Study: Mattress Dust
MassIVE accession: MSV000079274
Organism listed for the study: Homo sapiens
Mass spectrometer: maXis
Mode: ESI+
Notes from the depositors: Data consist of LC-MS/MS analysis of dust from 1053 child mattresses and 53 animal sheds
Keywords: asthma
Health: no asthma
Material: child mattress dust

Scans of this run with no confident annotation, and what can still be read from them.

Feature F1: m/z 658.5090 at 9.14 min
- 127.1503(15)
- 133.0842(100) [C6H13O3+]
- 134.0877(16)
- 144.0750(36)
- 166.0893(27)
- 177.1109(60)
- 183.2084(20)
- 188.0994(20)
- 210.1146(14) [C11H16NO3+]
- 221.1368(41) [C10H21O5+]
- 265.1603(19) [C19H21O+]
- 333.1815(20)
- 371.2241(18) [C16H35O9+]
- 377.2146(37)
- 655.3993(17)
- 655.8929(14)
Ion C33H72NO11+, likely [M+NH4]+ of C33H68O11; structure open.
Structure candidates for C33H68O11 [M+NH4]+, most likely first: C13-Alcohol-10-ethoxylate, CCCCCCCCCCCCCOCCOCCOCCOCCOCCOCCOCCOCCOCCOCCO 0.30; other 0.70

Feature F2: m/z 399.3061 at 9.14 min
- 311.2920(100) [C20H39O2+ loss of CH5NaO3]
- 312.2958(20)
- 338.3371(4)
- 399.3056(70) [C21H44NaO5+ precursor]
[M+Na]+ of C21H44O5; a weak lead is 2-[2-[2-(2-tridecan-7-yloxyethoxy)ethoxy]ethoxy]ethanol, CCCCCCC(CCCCCC)OCCOCCOCCOCCO or something close to it. Class: Organooxygen compounds. Another ion of the same compound would help confirm this.

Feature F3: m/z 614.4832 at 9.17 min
- 124.0760(24)
- 133.0859(80) [C6H13O3+]
- 144.0772(26)
- 166.0877(28) [C9H12NO2+]
- 177.1094(100)
- 178.1133(31)
- 183.2077(43)
- 221.1370(42) [C10H21O5+]
- 271.2591(32)
- 315.2880(34) [C19H39O3+]
- 415.2521(45) [C18H39O10+ loss of C13H29N]
- 597.4592(50) [C31H65O10+ loss of NH3]
- 611.3875(20)
- 614.4829(24) [C31H68NO10+ precursor]
Tentative composition C31H68NO10+.

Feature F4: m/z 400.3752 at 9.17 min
- 311.2914(100) [C20H39O2+ loss of C4H11NO]
- 312.2929(22)
- 400.3723(14)
Ion formula C24H50NO3+; adduct and structure open. This scan alone may not settle the call.
Structure candidates for C24H50NO3 [M]+, most likely first: 2-hydroxyethyl-dimethyl-(2-octadecanoyloxyethyl)azanium, CCCCCCCCCCCCCCCCCC(=O)OCC[N+](C)(C)CCO 0.38; other 0.62

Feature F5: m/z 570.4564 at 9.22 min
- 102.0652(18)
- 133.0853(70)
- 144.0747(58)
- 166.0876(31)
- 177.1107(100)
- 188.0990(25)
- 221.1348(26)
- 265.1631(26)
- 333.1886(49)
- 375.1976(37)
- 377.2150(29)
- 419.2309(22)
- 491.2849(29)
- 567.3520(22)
Ion formula C29H64NO9+; adduct and structure open. This scan alone may not settle the call.

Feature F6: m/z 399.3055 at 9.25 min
- 311.2923(18) [C20H39O2+ loss of CH5NaO3]
- 312.2911(5)
- 399.3050(100) [C21H44NaO5+ precursor]
[M+Na]+ of C21H44O5; a weak lead is 2-[2-[2-(2-tridecan-7-yloxyethoxy)ethoxy]ethoxy]ethanol, CCCCCCC(CCCCCC)OCCOCCOCCOCCO or something close to it. Class: Organooxygen compounds. Another ion of the same compound would help confirm this.

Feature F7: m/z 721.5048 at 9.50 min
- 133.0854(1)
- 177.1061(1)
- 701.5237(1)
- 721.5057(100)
Tentative composition C36H74NaO12+. Another ion of the same compound would help confirm this.

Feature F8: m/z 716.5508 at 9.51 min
- 113.1324(8) [C8H17+]
- 117.0895(19) [C6H13O2+]
- 133.0854(100) [C6H13O3+]
- 134.0859(18)
- 177.1107(89)
- 178.1141(13)
- 197.2256(18) [C14H29+]
- 221.1352(18)
- 241.2472(12)
- 265.1637(18) [C12H25O6+]
- 285.2754(37) [C18H37O2+]
- 286.2831(13)
- 329.3044(19) [C20H41O3+]
- 371.2231(12)
- 503.3047(14) [C22H47O12+]
- 699.5244(45) [C36H75O12+ loss of NH3]
- 700.5225(15) [C35H74NO12+ loss of CH4]
- 716.5473(47) [C36H78NO12+ precursor]
Ion C36H78NO12+, likely [M+NH4]+ of C36H74O12; structure open. Class: Organooxygen compounds.
Structure candidates for C36H74O12 [M+NH4]+, most likely first: CCCCCCCCCCCCCCOCCOCCOCCOCCOCCOCCOCCOCCOCCOCCOCCO 0.43; other 0.57
